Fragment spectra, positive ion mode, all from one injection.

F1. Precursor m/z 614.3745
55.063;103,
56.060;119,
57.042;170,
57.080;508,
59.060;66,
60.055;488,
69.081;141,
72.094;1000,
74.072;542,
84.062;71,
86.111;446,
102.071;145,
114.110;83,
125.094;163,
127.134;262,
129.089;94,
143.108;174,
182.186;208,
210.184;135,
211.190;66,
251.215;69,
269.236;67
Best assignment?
Fragments with one fitting formula: 74.072 C2H8N3+, 59.060 C2H7N2+. Formula: undetermined. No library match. RT = 124 s

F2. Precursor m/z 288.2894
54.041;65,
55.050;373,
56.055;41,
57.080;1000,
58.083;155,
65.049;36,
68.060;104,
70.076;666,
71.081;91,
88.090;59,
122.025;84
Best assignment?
Composition C17H38NO2+; not identified further. This scan alone may not settle the call. Some main peaks are unassigned, so the spectrum may be mixed. RT = 126 s

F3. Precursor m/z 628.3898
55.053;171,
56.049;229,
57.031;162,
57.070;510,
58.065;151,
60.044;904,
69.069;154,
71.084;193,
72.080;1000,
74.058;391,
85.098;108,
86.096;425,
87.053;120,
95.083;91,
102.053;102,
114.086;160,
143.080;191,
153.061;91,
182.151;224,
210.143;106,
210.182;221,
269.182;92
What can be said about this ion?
Fragments with one fitting formula: 87.053 C3H7N2O+, 86.096 C5H12N+, 74.058 C3H8NO+, 72.080 C4H10N+, 71.084 C5H11+, 69.069 C5H9+, 60.044 C2H6NO+, 58.065 C3H8N+, 57.070 C4H9+, 56.049 C3H6N+, 55.053 C4H7+. Often a marker: 86.096 (leucine or isoleucine immonium); isomers are possible. Formula: undetermined. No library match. RT = 130 s

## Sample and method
Organism or sample type: Antarctic bacteria
Instrument: Agilent QTOF
Sample: medium: M2; treatment: lipopolysaccharide (LPS)
Dataset: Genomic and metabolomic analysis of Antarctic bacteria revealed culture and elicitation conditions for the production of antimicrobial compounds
Tags: Metabolome, Antarctic, Bacteria
